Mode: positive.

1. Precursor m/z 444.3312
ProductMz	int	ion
444.332	439	precursor
428.307	170
428.209	28
427.305	1000	C24H43O6+ (NH3 lost)
383.282	21
316.182	107
315.181	618	C16H27O6+ from *c1ccc(OCCOCCOCCOCCOCCO)cc1
278.219	21
277.214	62
233.186	82
227.132	32
209.114	46
177.111	53
165.088	136
150.061	45
149.097	30
147.084	58
133.084	109
122.069	56
121.066	145	C8H9O+
89.059	116
-> Likely CC(C)(C)CC(C)(C)c1ccc(OCCOCCOCCOCCOCCO)cc1 (C24H42O6, [M+NH4]+). A better scan would help confirm this. It comes off at 13.7 min.
Structure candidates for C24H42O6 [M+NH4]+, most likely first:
- CC(C)(C)CC(C)(C)c1ccc(OCCOCCOCCOCCOCCO)cc1 0.72
- none of these 0.28

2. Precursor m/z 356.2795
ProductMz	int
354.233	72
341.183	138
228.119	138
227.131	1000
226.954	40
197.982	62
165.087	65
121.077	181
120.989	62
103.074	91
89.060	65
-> Ion formula probably C20H38NO4+. Some main peaks are unassigned, so the spectrum may be mixed. It comes off at 13.8 min.

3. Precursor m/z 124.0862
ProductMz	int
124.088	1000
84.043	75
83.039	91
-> The ion is C6H10N3+. A better scan would help confirm this. It comes off at 13.8 min.

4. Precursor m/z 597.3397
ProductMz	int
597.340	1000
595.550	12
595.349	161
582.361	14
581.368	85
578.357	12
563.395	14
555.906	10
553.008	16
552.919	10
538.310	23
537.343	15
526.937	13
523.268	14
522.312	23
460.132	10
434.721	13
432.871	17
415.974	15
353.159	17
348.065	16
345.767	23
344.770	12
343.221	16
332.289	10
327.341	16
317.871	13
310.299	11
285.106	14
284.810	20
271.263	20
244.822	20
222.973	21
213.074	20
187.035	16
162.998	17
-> The ion is C30H54KO9+. This ion alone may not settle the call. It comes off at 13.9 min.

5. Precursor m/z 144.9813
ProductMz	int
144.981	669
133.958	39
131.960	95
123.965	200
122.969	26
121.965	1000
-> Reads as inorganic or metal-containing ion. It comes off at 13.9 min.

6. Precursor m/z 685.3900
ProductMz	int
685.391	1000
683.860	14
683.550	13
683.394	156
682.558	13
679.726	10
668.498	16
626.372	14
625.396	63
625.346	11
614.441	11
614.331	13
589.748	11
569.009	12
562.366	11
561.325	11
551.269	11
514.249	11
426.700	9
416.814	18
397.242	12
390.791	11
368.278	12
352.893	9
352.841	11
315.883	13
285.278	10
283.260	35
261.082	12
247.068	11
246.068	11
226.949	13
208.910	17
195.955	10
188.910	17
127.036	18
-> The ion is C34H62KO11+. This ion alone may not settle the call. It comes off at 13.9 min.

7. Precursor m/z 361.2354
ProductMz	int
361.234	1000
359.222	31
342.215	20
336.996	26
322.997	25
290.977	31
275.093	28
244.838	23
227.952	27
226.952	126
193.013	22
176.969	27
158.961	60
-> Ion formula probably C20H34NaO4+. A better scan would help confirm this. It comes off at 13.9 min.

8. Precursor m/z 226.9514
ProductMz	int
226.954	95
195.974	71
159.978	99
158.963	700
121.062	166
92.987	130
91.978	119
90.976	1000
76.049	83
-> Reads as inorganic or metal-containing ion. It comes off at 14.0 min.

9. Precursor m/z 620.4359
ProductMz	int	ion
620.435	1000	precursor
605.413	11
604.412	53
603.410	197	C32H59O10+ (NH3 lost)
491.288	13	C24H43O10+ (C8H19N lost)
321.240	9	C20H33O3+
278.220	10
277.217	58	C18H29O2+
265.165	6
234.193	11
233.190	55
221.139	9	C10H21O5+
209.120	9
177.112	33
165.092	17
149.097	6
147.079	13	C10H11O+
133.085	56	C6H13O3+
131.070	5
121.066	10	C8H9O+
89.058	49	C4H9O2+
87.043	13	C4H7O2+
-> [M+NH4]+ of C32H58O10; best candidate, uncertain: Igepal CA, CC(C)(C)CC(C)(C)c1ccc(OCCOCCOCCOCCOCCOCCOCCOCCOCCO)cc1. Likely class: Benzene and substituted derivatives. It comes off at 14.0 min.
Structure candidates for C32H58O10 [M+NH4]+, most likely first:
- Igepal CA, CC(C)(C)CC(C)(C)c1ccc(OCCOCCOCCOCCOCCOCCOCCOCCOCCO)cc1 0.60
- CCCCCCCCc1ccc(OCCOCCOCCOCCOCCOCCOCCOCCOCCO)cc1 0.13
- none of these 0.27

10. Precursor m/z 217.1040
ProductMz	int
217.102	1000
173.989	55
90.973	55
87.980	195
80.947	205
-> Reads as inorganic or metal-containing ion. A better scan would help confirm this. It comes off at 14.0 min.

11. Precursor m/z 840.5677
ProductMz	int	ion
840.571	1000	precursor
825.549	33
823.543	62	C42H79O15+ (NH3 lost)
813.105	35
776.548	34	C41H78NO12+ (CH2O2 + H2O lost)
773.425	42
715.462	40
713.435	53	C34H65O15+ (C8H17N lost)
670.422	80
669.424	367
528.811	33
507.279	44	C24H43O11+
472.341	29
440.825	34
419.220	35	C27H31O4+
278.222	52
277.217	126	C18H29O2+
265.160	32
259.207	69	C18H27O+
259.114	53	C12H19O6+
247.132	29	C15H19O3+
242.853	31
233.190	225
232.185	31
191.106	45	C12H15O2+
165.089	76
161.100	31
155.072	31
150.062	37
147.080	68	C10H11O+
134.053	39
133.085	89	C6H13O3+
121.064	67	C8H9O+
89.881	36
89.058	131
87.046	91
-> The ion is C42H82NO15+. A better scan would help confirm this. It comes off at 14.0 min.

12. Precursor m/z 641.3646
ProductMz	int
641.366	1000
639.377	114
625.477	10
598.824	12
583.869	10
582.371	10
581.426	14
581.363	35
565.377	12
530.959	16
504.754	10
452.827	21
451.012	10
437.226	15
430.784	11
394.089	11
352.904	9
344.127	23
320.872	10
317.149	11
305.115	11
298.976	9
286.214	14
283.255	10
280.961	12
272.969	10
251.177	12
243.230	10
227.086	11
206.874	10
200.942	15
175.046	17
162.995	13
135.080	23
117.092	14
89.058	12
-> The ion is C32H58KO10+. This ion alone may not settle the call. It comes off at 14.0 min.

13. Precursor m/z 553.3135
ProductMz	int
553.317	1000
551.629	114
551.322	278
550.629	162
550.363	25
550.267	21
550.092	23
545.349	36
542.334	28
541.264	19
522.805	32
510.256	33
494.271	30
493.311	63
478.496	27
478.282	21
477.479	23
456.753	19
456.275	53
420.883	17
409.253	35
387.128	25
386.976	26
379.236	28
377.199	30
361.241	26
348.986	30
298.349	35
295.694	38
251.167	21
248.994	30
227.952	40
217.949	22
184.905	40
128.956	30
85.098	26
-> The ion is C28H50KO8+. This ion alone may not settle the call. It comes off at 14.1 min.

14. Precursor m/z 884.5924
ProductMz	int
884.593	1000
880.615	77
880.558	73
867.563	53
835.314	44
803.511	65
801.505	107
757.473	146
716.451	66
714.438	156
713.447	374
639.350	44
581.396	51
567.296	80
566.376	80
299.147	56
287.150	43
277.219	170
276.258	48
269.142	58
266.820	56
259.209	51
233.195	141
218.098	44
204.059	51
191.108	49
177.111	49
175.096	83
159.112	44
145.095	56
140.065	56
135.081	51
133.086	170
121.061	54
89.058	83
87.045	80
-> Neutral losses: NH3 to 867.563. Fragments with one fitting formula: 145.095 C6H13N2O2+, 89.058 C4H9O2+, 87.045 C4H7O2+. Often a marker: 89.058 (polyethylene glycol unit); isomers are possible. No formula scored well. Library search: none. It comes off at 14.1 min.

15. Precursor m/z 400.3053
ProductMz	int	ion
400.304	316	precursor
384.284	227
383.279	905	C22H39O5+ (NH3 lost)
383.216	22
377.208	22
272.156	83
271.154	1000	C14H23O5+ (C8H19N lost)
254.144	23
234.196	25
233.189	38
228.124	22
227.118	25
209.120	32
190.903	32
183.101	32
177.109	31
165.090	79
133.089	42
121.065	115	C8H9O+
89.059	40
-> [M+NH4]+ of C22H38O5; best candidate, uncertain: Triton X-45(n=4), CC(C)(C)CC(C)(C)c1ccc(OCCOCCOCCOCCO)cc1. It comes off at 14.2 min.
Structure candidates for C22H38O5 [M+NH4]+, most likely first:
- Triton X-45(n=4), CC(C)(C)CC(C)(C)c1ccc(OCCOCCOCCOCCO)cc1 0.68
- CCCCCC(C)(C)c1ccc(OCCOCCOCCOCCO)cc1 0.03
- none of these 0.29

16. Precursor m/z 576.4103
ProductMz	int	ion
576.411	1000	precursor
561.387	15
560.390	72
559.384	282	C30H55O9+ (NH3 lost)
448.259	7
447.257	35	C22H39O9+ from *c1ccc(OCCOCCOCCOCCOCCOCCOCCOCCO)cc1
321.244	14
278.220	12
277.217	97	C18H29O2+ from *CCOCCOc1ccc(C(C)(C)CC(C)(C)C)cc1
265.165	7
234.193	16
233.190	79
221.138	13	C10H21O5+ from *CCOCCOCCOCCOCCO
209.117	12	C12H17O3+
177.113	43
165.091	33
147.080	24	C10H11O+
133.086	81	C6H13O3+ from *CCOCCOCCO
121.064	37	C8H9O+
89.059	69	C4H9O2+ from *CCOCCO
87.042	11
-> Likely Anapoe-X-114, CC(C)(C)CC(C)(C)c1ccc(OCCOCCOCCOCCOCCOCCOCCOCCO)cc1 (C30H54O9, [M+NH4]+). Likely class: Benzene and substituted derivatives. It comes off at 14.2 min.
Structure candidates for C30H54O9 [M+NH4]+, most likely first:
- Anapoe-X-114, CC(C)(C)CC(C)(C)c1ccc(OCCOCCOCCOCCOCCOCCOCCOCCO)cc1 0.75
- CCCCCCCCc1ccc(OCCOCCOCCOCCOCCOCCOCCOCCO)cc1 0.04
- none of these 0.21

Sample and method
Organism or sample type: Citrus sinensis
Mass spectrometer: maXis 4G
Study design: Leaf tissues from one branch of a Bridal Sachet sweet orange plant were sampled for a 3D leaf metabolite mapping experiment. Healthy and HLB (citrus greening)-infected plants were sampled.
Material: leaf
Extract: ethanol (100%)
Dataset: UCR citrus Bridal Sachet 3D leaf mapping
Keywords: citrus, orange, HLB, greening, leaf
